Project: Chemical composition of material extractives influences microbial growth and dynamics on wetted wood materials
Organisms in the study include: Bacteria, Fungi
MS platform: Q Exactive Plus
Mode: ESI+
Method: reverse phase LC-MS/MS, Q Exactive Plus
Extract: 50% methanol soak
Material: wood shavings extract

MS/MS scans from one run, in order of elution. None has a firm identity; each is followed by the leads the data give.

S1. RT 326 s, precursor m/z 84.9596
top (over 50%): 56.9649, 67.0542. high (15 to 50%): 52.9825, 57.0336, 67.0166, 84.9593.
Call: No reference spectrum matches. No confident formula. Losses from the precursor: CO to 56.9649.

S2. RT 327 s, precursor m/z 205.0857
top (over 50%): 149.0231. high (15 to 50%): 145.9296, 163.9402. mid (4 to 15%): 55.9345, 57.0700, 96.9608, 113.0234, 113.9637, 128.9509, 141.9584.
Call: Tentatively Monobutyl phthalate, CCCCOC(=O)c1ccccc1C(=O)O (C12H14O4, [M+H-H2O]+). Class: Benzene and substituted derivatives.
Ranked candidates for C12H14O4 [M+H-H2O]+: Monobutyl phthalate, CCCCOC(=O)c1ccccc1C(=O)O, p=0.59; none of these, p=0.41
Annotated peaks: 57.0700 C4H9+; 113.0234 C5H5O3+ loss of C7H8; 149.0231 C8H5O3+ loss of C4H8

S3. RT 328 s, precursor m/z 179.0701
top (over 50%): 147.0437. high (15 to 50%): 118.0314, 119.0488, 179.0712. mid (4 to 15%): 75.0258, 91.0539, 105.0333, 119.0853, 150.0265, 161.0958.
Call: Likely formula C10H10O3 ([M+H]+, ion C10H11O3+).
Annotated peaks: 91.0539 C7H7+ loss of C3H4O3; 105.0333 C7H5O+ loss of C3H6O2; 119.0488 C8H7O+ loss of C2H4O2; 147.0437 C9H7O2+ loss of CH4O; 179.0712 precursor

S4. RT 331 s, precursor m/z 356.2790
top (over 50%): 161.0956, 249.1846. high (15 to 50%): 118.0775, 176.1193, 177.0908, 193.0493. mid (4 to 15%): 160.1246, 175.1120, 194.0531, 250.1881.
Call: Best ion formula, uncertain: C20H38NO4+. This scan alone may not settle the call.
Annotated peaks: 118.0775 C9H10+•; 161.0956 C11H13O+; 175.1120 C12H15O+; 176.1193 C12H16O+•; 177.0908 C11H13O2+

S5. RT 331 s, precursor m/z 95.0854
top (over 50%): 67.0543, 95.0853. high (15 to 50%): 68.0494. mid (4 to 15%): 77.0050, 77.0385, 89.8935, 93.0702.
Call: Composition C7H11+; not identified further. This scan alone may not settle the call.
Annotated peaks: 67.0543 C5H7+ loss of C2H4; 95.0853 precursor

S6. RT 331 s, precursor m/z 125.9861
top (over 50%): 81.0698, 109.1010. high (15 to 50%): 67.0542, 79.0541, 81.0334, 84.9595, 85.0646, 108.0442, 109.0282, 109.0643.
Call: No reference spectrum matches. No confident formula.

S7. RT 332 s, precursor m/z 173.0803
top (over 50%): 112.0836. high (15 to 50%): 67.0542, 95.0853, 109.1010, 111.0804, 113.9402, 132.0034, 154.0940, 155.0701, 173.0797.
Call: Composition C8H13O4+; not identified further. Possibly formed in the source. Some main peaks are unassigned, so the spectrum may be mixed.

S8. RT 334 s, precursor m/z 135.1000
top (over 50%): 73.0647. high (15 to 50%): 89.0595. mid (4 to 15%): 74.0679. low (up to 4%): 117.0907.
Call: Likely formula C6H14O3 ([M+H]+, ion C6H15O3+). Class: Organooxygen compounds.
Ranked candidates for C6H14O3 [M+H]+: 2-(2-Ethoxyethoxy)ethanol, CCOCCOCCO, p=0.22; none of these, p=0.78
Annotated peaks: 73.0647 C4H9O+ loss of C2H6O2; 89.0595 C4H9O2+ loss of C2H6O

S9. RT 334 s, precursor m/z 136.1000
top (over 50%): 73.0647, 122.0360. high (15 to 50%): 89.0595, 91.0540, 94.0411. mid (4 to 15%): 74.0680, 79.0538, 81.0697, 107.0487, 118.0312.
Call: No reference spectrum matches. No confident formula. Low-mass fragments fit 91.0540 C7H7+, 81.0697 C6H9+. Possible markers: 91.0540 (benzyl or tropylium).

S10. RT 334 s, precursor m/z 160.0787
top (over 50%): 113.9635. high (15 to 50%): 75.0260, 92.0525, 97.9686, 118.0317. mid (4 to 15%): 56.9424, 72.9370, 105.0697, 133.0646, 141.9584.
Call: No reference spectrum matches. No confident formula. Losses from the precursor: C3H6 to 118.0317.

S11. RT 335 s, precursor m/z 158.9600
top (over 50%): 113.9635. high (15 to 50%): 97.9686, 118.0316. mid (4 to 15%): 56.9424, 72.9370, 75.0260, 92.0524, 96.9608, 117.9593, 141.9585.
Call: Reads as inorganic or metal-containing ion.

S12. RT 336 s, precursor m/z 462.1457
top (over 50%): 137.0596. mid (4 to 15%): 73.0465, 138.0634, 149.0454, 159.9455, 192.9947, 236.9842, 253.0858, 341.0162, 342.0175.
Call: Reads as siloxane background ion.

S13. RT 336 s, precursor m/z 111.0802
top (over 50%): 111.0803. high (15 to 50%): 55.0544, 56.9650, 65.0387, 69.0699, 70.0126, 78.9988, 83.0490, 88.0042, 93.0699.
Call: Likely formula C7H10O ([M+H]+, ion C7H11O+).

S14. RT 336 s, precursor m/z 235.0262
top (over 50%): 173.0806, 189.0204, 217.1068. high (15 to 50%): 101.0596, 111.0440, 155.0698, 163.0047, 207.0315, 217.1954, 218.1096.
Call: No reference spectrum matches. No confident formula. Losses from the precursor: CO to 207.0315, CH2O2 to 189.0204, SO3 to 155.0698. Low-mass fragments fit 155.0698 C8H11O3+, 111.0440 C6H7O2+, 101.0596 C5H9O2+.

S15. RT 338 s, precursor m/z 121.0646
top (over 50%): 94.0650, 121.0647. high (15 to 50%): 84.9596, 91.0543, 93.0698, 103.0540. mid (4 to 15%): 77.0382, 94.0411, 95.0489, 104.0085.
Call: Composition C8H9O+; not identified further.

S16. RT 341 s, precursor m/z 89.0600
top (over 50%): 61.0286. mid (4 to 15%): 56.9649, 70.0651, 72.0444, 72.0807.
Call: Tentatively Ethyl acetate, CCOC(C)=O or a related isomer (C4H8O2, [M+H]+).
Ranked candidates for C4H8O2 [M+H]+: Ethyl acetate, CCOC(C)=O, p=0.42; none of these, p=0.58
Annotated peaks: 61.0286 C2H5O2+ loss of C2H4

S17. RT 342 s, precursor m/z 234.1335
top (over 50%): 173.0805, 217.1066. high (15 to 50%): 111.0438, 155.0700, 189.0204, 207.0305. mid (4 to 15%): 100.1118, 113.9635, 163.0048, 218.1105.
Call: [M+NH4]+ of C10H16O5, probably Lactone G (AA-DEG), O=C1CCCCC(=O)OCCOCCO1.
Ranked candidates for C10H16O5 [M+NH4]+: Lactone G (AA-DEG), O=C1CCCCC(=O)OCCOCCO1, p=0.81; none of these, p=0.19
Annotated peaks: 111.0438 C6H7O2+; 155.0700 C8H11O3+ loss of C2H9NO2; 173.0805 C8H13O4+ loss of C2H7NO; 217.1066 C10H17O5+ loss of NH3

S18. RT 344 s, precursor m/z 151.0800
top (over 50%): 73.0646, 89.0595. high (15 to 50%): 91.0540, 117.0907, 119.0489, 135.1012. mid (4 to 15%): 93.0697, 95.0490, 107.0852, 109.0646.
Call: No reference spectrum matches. No confident formula. Low-mass fragments fit 117.0907 C6H13O2+, 89.0595 C4H9O2+, 73.0646 C4H9O+. Possible markers: 89.0595 (polyethylene glycol unit).

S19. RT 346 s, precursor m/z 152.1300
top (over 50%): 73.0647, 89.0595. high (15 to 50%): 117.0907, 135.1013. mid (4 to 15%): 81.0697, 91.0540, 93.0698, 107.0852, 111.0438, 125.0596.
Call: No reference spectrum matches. No confident formula. Low-mass fragments fit 107.0852 C8H11+, 93.0698 C7H9+, 81.0697 C6H9+.

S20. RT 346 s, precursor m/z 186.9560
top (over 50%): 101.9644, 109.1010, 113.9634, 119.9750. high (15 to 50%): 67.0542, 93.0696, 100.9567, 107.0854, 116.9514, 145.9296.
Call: Reads as inorganic or metal-containing ion.

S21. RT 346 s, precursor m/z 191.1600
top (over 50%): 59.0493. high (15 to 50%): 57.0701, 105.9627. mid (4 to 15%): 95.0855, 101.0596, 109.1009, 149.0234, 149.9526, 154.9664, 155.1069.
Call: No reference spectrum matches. No confident formula.

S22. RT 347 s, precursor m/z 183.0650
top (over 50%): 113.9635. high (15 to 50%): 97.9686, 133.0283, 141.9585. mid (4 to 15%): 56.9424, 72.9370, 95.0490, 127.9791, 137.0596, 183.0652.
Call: Likely formula C9H10O4 ([M+H]+, ion C9H11O4+). Some main peaks are unassigned, so the spectrum may be mixed.

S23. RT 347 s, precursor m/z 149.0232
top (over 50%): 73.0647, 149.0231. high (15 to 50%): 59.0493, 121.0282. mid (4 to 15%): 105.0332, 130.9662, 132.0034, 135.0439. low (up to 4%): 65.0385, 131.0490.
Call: Best ion formula, uncertain: C8H5O3+. This scan alone may not settle the call.

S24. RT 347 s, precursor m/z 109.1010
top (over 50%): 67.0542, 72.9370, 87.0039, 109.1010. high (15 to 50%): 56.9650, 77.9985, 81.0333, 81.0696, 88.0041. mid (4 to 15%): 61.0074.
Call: Best ion formula, uncertain: C8H13+.

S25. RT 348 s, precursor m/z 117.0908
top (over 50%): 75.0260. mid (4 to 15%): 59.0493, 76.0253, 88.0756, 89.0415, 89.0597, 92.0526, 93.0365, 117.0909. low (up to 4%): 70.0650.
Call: Composition C6H13O2+; not identified further. This scan alone may not settle the call. Some main peaks are unassigned, so the spectrum may be mixed.

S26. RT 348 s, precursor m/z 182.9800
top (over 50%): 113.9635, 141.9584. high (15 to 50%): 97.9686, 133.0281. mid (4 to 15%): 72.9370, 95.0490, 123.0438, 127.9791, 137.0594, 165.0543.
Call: Reads as inorganic or metal-containing ion.

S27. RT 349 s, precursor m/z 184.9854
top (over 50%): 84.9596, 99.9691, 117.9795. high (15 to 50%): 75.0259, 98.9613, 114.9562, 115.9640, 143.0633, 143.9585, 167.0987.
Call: Reads as inorganic or metal-containing ion.

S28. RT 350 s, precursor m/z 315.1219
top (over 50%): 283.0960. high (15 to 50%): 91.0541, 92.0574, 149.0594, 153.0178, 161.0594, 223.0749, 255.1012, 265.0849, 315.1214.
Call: Likely formula C18H18O5 ([M+H]+, ion C18H19O5+).
Annotated peaks: 91.0541 C7H7+; 149.0594 C9H9O2+; 153.0178 C7H5O4+; 161.0594 C10H9O2+; 223.0749 C15H11O2+ loss of C3H8O3; 255.1012 C16H15O3+ loss of C2H4O2; 265.0849 C17H13O3+ loss of CH6O2; 283.0960 C17H15O4+ loss of CH4O; 315.1214 precursor

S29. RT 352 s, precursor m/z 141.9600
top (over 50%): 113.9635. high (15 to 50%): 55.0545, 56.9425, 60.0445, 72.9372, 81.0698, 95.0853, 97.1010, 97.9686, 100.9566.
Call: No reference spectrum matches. No confident formula.

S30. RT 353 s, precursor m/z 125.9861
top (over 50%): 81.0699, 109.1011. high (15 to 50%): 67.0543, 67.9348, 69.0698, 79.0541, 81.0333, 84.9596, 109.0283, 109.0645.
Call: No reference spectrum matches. No confident formula.
